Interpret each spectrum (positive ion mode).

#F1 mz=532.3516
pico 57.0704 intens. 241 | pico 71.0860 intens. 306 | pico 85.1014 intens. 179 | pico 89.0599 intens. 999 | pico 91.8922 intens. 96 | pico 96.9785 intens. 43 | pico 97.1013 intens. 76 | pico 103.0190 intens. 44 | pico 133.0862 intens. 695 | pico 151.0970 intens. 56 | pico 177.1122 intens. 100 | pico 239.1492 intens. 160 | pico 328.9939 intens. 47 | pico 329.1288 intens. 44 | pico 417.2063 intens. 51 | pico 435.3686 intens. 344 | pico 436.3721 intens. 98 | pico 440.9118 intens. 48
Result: [M+NH4]+ of C24H50O9S; a weak lead is CCCCCCCCCCCCCCOCCOCCOCCOCCOCCOS(=O)(=O)O or something close to it. Observed at 6.3 min.
Assigned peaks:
435.3686 C24H51O6+ (H3NO3S lost)
239.1492 C10H23O6+
177.1122 C8H17O4+
151.0970 C6H15O4+
133.0862 C6H13O3+
97.1013 C7H13+
89.0599 C4H9O2+
85.1014 C6H13+
71.0860 C5H11+
57.0704 C4H9+
Ranked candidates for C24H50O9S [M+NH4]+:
68% CCCCCCCCCCCCCCOCCOCCOCCOCCOCCOS(=O)(=O)O
32% not listed

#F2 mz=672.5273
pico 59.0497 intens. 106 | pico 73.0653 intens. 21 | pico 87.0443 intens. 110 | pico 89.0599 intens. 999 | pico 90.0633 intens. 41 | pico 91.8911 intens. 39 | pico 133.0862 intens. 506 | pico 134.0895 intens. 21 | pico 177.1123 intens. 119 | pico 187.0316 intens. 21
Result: Likely formula C34H70O11 ([M+NH4]+, ion C34H74NO11+). Observed at 6.3 min.
Assigned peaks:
177.1123 C8H17O4+
133.0862 C6H13O3+
89.0599 C4H9O2+
87.0443 C4H7O2+
59.0497 C3H7O+
Ranked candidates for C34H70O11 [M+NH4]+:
28% CCCCCCCCCCCCCCOCCOCCOCCOCCOCCOCCOCCOCCOCCOCCO
5% CCCCCCCCCCCCC(C)OCCOCCOCCOCCOCCOCCOCCOCCOCCOCCO (in silico)
67% not listed

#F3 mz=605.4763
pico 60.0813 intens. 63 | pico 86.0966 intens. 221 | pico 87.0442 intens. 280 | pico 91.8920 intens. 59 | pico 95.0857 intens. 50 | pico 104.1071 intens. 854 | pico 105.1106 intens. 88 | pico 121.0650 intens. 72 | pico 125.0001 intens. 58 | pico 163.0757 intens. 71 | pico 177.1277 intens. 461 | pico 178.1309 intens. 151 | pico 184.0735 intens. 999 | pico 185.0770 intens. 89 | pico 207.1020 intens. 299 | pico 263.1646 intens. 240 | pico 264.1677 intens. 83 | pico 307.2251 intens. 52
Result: By mass alone: 121.0650 C8H9O+, 104.1071 C5H14NO+, 95.0857 C7H11+, 87.0442 C4H7O2+, 86.0966 C5H12N+, 60.0813 C3H10N+. Possible markers: 104.1071 (choline). Observed at 6.3 min.

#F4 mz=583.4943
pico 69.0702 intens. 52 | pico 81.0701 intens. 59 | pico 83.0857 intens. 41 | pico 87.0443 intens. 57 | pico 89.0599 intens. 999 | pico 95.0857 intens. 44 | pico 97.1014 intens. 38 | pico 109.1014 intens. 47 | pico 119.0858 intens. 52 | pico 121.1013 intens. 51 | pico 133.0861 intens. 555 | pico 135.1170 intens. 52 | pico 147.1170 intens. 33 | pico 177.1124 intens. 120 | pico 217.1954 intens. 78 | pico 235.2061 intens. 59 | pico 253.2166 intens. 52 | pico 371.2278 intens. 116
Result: Ion formula probably C35H67O6+. This ion alone may not settle the call. Observed at 6.3 min.
Assigned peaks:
253.2166 C16H29O2+
235.2061 C16H27O+
217.1954 C16H25+
135.1170 C10H15+
121.1013 C9H13+
119.0858 C9H11+
109.1014 C8H13+
95.0857 C7H11+
87.0443 C4H7O2+
83.0857 C6H11+
81.0701 C6H9+
69.0702 C5H9+

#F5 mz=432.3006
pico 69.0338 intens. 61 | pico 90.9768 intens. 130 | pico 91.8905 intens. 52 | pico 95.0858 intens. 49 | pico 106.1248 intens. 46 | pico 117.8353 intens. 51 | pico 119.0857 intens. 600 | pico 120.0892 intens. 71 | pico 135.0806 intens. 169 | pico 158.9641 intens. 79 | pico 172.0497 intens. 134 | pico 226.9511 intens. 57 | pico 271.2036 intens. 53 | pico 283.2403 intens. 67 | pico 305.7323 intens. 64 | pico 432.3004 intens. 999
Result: By mass alone: 135.0806 C9H11O+, 119.0857 C9H11+, 95.0858 C7H11+, 69.0338 C4H5O+. Observed at 6.4 min.

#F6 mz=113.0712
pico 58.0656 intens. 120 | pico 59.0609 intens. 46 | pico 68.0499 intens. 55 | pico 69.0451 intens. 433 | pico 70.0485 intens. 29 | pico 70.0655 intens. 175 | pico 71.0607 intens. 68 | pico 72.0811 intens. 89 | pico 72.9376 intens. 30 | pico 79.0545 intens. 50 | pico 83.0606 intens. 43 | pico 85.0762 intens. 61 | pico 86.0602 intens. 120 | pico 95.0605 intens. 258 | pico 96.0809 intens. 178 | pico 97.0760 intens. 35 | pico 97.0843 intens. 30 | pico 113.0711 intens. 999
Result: Likely formula C5H8N2O ([M+H]+, ion C5H9N2O+). Observed at 6.7 min.
Assigned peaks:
113.0711 C5H9N2O+ (precursor)
95.0605 C5H7N2+ (H2O lost)
86.0602 C4H8NO+ (HCN lost)
85.0762 C4H9N2+ (CO lost)
83.0606 C4H7N2+ (CH2O lost)
71.0607 C3H7N2+ (C2H2O lost)
70.0655 C4H8N+ (HNCO lost)
69.0451 C3H5N2+ (C2H4O lost)
68.0499 C4H6N+ (CH3NO lost)
59.0609 C2H7N2+ (C3H2O lost)
58.0656 C3H8N+ (C2HNO lost)
Ranked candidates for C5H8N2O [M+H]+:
14% OCCn1ccnc1
86% not listed

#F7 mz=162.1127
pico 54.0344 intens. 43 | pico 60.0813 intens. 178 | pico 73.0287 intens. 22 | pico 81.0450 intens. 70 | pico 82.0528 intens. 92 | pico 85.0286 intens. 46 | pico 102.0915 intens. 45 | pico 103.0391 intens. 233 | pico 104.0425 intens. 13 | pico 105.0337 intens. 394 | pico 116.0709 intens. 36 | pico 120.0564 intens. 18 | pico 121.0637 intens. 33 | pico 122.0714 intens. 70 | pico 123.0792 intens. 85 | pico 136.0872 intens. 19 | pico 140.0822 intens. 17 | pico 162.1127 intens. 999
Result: The ion is C7H16NO3+. Observed at 6.8 min.

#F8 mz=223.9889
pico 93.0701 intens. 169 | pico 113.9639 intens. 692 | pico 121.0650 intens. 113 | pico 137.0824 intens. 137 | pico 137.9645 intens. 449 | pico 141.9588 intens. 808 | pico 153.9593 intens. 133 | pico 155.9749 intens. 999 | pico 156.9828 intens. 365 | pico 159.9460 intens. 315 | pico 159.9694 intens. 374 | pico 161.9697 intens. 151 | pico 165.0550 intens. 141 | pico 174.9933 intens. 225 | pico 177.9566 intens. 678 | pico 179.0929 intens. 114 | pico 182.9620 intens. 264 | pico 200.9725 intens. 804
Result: Likely inorganic or metal-containing ion. Observed at 7.0 min.

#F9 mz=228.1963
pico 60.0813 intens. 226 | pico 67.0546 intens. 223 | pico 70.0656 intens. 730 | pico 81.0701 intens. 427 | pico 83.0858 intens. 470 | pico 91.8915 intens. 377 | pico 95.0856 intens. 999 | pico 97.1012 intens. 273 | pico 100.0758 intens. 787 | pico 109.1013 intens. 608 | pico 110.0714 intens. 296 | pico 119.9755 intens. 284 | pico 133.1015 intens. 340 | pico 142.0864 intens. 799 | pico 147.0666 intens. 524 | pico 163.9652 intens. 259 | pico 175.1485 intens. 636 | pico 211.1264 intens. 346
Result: [M+H]+ of C13H25NO2; a weak lead is 1-(heptan-2-ylamino)cyclopentane-1-carboxylic acid, CCCCCC(C)NC1(C(=O)O)CCCC1 or something close to it. Observed at 7.0 min.
Assigned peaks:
175.1485 C13H19+ (2 H2O + NH3 lost)
142.0864 C7H12NO2+ (C6H14 lost)
133.1015 C10H13+ (C3H13NO2 lost)
109.1013 C8H13+
100.0758 C5H10NO+
97.1012 C7H13+
95.0856 C7H11+
83.0858 C6H11+
81.0701 C6H9+
70.0656 C4H8N+
67.0546 C5H7+
60.0813 C3H10N+
Ranked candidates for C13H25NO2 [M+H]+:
47% 1-(heptan-2-ylamino)cyclopentane-1-carboxylic acid, CCCCCC(C)NC1(C(=O)O)CCCC1
53% not listed

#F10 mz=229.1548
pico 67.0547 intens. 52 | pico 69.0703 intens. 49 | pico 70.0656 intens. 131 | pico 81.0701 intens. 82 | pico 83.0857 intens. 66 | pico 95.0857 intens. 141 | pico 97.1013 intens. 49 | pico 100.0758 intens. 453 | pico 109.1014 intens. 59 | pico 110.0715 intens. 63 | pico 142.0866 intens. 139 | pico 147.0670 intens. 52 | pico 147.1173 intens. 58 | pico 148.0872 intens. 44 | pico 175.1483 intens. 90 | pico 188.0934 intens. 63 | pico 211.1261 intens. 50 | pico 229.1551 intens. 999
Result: Ion formula probably C11H21N2O3+. Observed at 7.1 min.
Assigned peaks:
229.1551 C11H21N2O3+ (precursor)
142.0866 C7H12NO2+ (C4H9NO lost)
109.1014 C8H13+
100.0758 C5H10NO+
97.1013 C7H13+
95.0857 C7H11+
83.0857 C6H11+
81.0701 C6H9+
70.0656 C4H8N+
69.0703 C5H9+
67.0547 C5H7+
Ranked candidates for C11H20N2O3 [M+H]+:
19% a-Methyldethiobiotin, CC(CCCCC1NC(O)=NC1C)C(=O)O
81% not listed

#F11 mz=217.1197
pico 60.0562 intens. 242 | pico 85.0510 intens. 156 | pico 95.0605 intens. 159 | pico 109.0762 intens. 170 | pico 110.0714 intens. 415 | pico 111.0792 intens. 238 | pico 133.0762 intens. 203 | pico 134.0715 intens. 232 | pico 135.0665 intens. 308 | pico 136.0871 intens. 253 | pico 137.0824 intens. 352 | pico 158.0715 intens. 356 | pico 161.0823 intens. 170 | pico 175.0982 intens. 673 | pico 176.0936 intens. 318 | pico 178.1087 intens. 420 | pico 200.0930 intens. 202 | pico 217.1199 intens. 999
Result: Ion formula probably C10H13N6+. Observed at 7.2 min.
Assigned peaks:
217.1199 C10H13N6+ (precursor)
200.0930 C10H10N5+ (NH3 lost)
178.1087 C8H12N5+ (C2HN lost)
176.0936 C8H10N5+ (C2H3N lost)
175.0982 C9H11N4+ (CH2N2 lost)
161.0823 C8H9N4+ (C2H4N2 lost)
158.0715 C9H8N3+ (CH5N3 lost)
137.0824 C6H9N4+ (C4H4N2 lost)
136.0871 C7H10N3+ (C3H3N3 lost)
135.0665 C6H7N4+ (C4H6N2 lost)
134.0715 C7H8N3+ (C3H5N3 lost)
133.0762 C8H9N2+ (C2H4N4 lost)
110.0714 C5H8N3+
109.0762 C6H9N2+
95.0605 C5H7N2+

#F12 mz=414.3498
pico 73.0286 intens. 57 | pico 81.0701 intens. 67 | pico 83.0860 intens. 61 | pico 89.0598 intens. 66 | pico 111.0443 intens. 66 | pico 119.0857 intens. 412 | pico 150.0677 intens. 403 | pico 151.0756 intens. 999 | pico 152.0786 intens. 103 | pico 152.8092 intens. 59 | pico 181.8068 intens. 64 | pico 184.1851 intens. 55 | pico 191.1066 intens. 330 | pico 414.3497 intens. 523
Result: Tentative formulas, best first: C24H49NO2P+ 0.16. By mass alone: 119.0857 C9H11+, 111.0443 C6H7O2+, 89.0598 C4H9O2+, 83.0860 C6H11+, 81.0701 C6H9+, 73.0286 C3H5O2+. Observed at 7.3 min.

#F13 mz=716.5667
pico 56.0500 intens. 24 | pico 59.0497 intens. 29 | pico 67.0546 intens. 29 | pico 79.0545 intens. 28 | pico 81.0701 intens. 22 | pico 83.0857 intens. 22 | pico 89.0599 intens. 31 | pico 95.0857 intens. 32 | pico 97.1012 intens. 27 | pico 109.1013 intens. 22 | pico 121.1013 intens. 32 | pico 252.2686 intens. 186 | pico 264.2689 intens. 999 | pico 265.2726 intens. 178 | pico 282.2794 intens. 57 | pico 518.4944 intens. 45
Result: Likely the lipid HexCer 34:1;O3 (C40H77NO9, [M+H]+). Observed at 7.4 min.
Assigned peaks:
518.4944 C34H64NO2+
282.2794 C18H36NO+
264.2689 C18H34N+
252.2686 C17H34N+

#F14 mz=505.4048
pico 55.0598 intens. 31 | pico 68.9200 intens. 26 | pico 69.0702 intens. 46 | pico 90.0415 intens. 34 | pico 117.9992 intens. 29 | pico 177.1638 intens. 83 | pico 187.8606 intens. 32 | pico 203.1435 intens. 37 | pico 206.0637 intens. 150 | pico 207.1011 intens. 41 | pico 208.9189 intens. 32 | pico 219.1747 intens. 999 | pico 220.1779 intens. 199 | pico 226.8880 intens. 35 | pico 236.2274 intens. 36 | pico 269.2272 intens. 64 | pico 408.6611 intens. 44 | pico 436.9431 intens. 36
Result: Tentative formulas, best first: C35H53O2+ 0.52. Under C35H53O2+: fragments: 269.2272 C20H29+, 219.1747 C15H23O+, 177.1638 C13H21+, 69.0702 C5H9+. Observed at 7.4 min.

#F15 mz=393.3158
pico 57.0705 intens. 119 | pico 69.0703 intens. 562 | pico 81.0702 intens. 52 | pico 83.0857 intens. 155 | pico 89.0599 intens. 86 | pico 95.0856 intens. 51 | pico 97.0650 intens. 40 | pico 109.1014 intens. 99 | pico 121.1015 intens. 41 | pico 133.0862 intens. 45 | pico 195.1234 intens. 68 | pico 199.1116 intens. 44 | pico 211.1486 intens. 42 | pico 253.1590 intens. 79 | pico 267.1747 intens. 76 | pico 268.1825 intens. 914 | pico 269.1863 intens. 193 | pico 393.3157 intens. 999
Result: [M+H]+ of C28H40O; best candidate, uncertain: Ergosta-4,6,8(14),22-tetraen-3-one, CC(C)C(C)C=CC(C)C1CCC2=C3C=CC4=CC(=O)CCC4(C)C3CCC21C. Observed at 7.4 min.
Assigned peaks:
393.3157 C28H41O+ (precursor)
268.1825 C19H24O+•
267.1747 C19H23O+
253.1590 C18H21O+
211.1486 C16H19+
199.1116 C14H15O+
121.1015 C9H13+
109.1014 C8H13+
97.0650 C6H9O+
95.0856 C7H11+
83.0857 C6H11+
81.0702 C6H9+
69.0703 C5H9+
57.0705 C4H9+
Ranked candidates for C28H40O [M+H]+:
67% Ergosta-4,6,8(14),22-tetraen-3-one, CC(C)C(C)C=CC(C)C1CCC2=C3C=CC4=CC(=O)CCC4(C)C3CCC21C
33% not listed

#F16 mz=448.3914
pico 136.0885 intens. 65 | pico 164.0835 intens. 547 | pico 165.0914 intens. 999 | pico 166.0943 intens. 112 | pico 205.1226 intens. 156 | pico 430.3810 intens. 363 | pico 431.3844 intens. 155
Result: Tentative formulas, best first: C27H50N3O2+ 0.63. If right, neutral C27H49N3O2, [M+H]+. Under C27H50N3O2+: fragment formulas: 430.3810 C27H48N3O+, 205.1226 C13H17O2+, 165.0914 C10H13O2+. Mass differences fit H2O to 430.3810. Observed at 7.4 min.

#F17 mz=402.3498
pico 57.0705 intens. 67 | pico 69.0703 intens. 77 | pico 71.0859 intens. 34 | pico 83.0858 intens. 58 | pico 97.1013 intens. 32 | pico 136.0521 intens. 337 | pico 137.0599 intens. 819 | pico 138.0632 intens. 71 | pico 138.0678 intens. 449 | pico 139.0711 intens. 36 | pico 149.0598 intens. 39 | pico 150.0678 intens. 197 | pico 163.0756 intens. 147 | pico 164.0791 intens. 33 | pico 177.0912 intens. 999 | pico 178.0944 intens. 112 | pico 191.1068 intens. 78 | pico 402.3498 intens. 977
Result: By mass alone: 83.0858 C6H11+, 69.0703 C5H9+, 57.0705 C4H9+. Observed at 7.5 min.

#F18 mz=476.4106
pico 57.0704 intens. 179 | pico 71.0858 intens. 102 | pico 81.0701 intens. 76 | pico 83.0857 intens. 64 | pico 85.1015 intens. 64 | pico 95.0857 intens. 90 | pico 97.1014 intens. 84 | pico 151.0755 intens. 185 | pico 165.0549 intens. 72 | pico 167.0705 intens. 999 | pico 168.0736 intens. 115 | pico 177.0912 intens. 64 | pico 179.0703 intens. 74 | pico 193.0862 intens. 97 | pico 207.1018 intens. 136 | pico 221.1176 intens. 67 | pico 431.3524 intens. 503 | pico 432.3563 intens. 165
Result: Tentative formulas, best first: C30H54NO3+ 0.87. If right, neutral C30H53NO3, [M+H]+. Under C30H54NO3+: main product ions: 431.3524 C28H47O3+, 221.1176 C13H17O3+, 207.1018 C12H15O3+, 193.0862 C11H13O3+, 179.0703 C10H11O3+, 177.0912 C11H13O2+, 167.0705 C9H11O3+, 165.0549 C9H9O3+, 151.0755 C9H11O2+, 97.1014 C7H13+, 95.0857 C7H11+, 85.1015 C6H13+, 83.0857 C6H11+, 81.0701 C6H9+, 71.0858 C5H11+, 57.0704 C4H9+. Mass differences fit C2H7N to 431.3524. Observed at 7.5 min.

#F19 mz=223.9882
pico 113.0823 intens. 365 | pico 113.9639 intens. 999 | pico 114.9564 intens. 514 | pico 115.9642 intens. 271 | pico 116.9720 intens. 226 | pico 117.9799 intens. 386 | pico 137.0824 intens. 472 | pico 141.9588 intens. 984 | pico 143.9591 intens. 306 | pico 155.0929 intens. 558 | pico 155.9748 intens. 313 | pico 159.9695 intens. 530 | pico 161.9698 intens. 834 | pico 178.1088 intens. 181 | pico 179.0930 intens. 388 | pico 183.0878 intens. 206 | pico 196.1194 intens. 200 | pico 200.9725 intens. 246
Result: Not annotated. Observed at 7.7 min.

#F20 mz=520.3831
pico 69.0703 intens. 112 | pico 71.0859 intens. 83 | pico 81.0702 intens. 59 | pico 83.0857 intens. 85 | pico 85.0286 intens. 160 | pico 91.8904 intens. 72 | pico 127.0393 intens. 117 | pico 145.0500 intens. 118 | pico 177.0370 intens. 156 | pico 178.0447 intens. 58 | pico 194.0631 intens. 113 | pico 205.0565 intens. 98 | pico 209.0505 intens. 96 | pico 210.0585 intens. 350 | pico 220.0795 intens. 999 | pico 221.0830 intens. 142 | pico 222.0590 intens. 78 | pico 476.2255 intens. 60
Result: Tentative formulas, best first: C31H54NO3S+ 0.62. If right, neutral C31H53NO3S, [M+H]+. Under C31H54NO3S+: assigned ions: 222.0590 C11H12NO2S+, 220.0795 C12H14NOS+, 210.0585 C10H12NO2S+, 194.0631 C10H12NOS+, 177.0370 C10H9OS+, 127.0393 C6H7O3+, 85.0286 C4H5O2+, 83.0857 C6H11+, 81.0702 C6H9+, 71.0859 C5H11+, 69.0703 C5H9+. Observed at 7.7 min.

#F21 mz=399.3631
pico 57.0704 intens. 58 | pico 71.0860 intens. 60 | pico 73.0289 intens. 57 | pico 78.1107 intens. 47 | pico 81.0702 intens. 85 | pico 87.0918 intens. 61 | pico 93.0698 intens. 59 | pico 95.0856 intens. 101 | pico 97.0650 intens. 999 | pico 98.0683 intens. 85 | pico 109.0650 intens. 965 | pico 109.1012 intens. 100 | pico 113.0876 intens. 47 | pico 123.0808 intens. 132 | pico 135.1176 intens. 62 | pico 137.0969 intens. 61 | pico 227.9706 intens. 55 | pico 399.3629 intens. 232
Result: Likely formula C28H46O ([M+H]+, ion C28H47O+). Observed at 8.0 min.
Assigned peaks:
399.3629 C28H47O+ (precursor)
137.0969 C9H13O+
135.1176 C10H15+
123.0808 C8H11O+
109.1012 C8H13+
109.0650 C7H9O+
97.0650 C6H9O+
95.0856 C7H11+
93.0698 C7H9+
81.0702 C6H9+
71.0860 C5H11+
57.0704 C4H9+
Ranked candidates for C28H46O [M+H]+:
30% campest-4-en-3-one, CC(C)C(C)CCC(C)C1CCC2C3CCC4=CC(=O)CCC4(C)C3CCC12C
3% CCC(C)CCCC(C)C1CCC2C3CCC4=CC(=O)CCC4(C)C3CCC12C
67% not listed

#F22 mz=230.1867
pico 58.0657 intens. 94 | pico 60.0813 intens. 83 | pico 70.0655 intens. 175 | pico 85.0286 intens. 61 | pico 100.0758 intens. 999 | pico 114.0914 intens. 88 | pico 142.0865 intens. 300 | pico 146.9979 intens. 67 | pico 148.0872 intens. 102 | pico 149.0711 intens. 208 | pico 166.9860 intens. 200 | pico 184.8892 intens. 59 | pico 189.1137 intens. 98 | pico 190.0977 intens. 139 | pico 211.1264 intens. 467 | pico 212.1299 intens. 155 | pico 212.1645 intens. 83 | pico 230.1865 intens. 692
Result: Likely formula C11H23N3O2 ([M+H]+, ion C11H24N3O2+). Observed at 8.1 min.
Assigned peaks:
230.1865 C11H24N3O2+ (precursor)
142.0865 C7H12NO2+ (C4H12N2 lost)
114.0914 C6H12NO+
100.0758 C5H10NO+
85.0286 C4H5O2+
70.0655 C4H8N+
60.0813 C3H10N+
58.0657 C3H8N+

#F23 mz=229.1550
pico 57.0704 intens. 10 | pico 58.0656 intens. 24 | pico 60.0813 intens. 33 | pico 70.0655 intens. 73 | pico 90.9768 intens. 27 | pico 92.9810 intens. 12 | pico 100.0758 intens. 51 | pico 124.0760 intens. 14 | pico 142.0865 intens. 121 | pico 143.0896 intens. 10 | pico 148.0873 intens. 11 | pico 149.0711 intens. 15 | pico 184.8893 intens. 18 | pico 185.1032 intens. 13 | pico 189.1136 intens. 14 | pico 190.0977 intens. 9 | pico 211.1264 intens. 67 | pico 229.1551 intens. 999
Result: [M]+ of C11H21N2O3; best candidate, uncertain: Tmap, CC(C(=O)N1CCCC1C(=O)[O-])[N+](C)(C)C. Observed at 8.1 min.
Assigned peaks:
229.1551 C11H21N2O3+ (precursor)
149.0711 C8H9N2O+ (C3H12O2 lost)
142.0865 C7H12NO2+ (C4H9NO lost)
124.0760 C7H10NO+
100.0758 C5H10NO+
70.0655 C4H8N+
60.0813 C3H10N+
58.0656 C3H8N+
57.0704 C4H9+
Ranked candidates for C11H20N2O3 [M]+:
65% Tmap, CC(C(=O)N1CCCC1C(=O)[O-])[N+](C)(C)C
35% not listed

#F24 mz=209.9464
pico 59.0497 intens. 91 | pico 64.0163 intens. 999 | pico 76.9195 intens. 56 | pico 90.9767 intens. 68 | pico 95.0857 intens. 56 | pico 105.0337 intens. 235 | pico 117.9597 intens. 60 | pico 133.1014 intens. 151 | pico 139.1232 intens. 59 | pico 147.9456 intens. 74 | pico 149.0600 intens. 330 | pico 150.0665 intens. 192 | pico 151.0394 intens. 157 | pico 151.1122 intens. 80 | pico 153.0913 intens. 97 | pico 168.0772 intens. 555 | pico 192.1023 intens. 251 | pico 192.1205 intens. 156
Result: Not annotated. Observed at 8.2 min.

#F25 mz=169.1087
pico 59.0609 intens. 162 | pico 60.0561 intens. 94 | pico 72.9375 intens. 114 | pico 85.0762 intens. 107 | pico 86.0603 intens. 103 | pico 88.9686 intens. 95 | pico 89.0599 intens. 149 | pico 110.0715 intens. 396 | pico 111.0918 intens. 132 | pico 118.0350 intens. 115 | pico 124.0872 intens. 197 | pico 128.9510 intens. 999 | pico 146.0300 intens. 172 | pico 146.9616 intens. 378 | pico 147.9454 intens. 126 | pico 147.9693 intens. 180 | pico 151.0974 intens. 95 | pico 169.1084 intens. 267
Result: The ion is C7H13N4O+. A better scan would help confirm this. Much of the strong signal is not assigned to this ion. Observed at 8.3 min.

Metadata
Sample origin: Mus musculus
Mass spectrometer: Q Exactive
Method: C18 positive mode DDA Q Exactive
Material: feces
Dataset: Maternal Infant Mouse Antibiotics
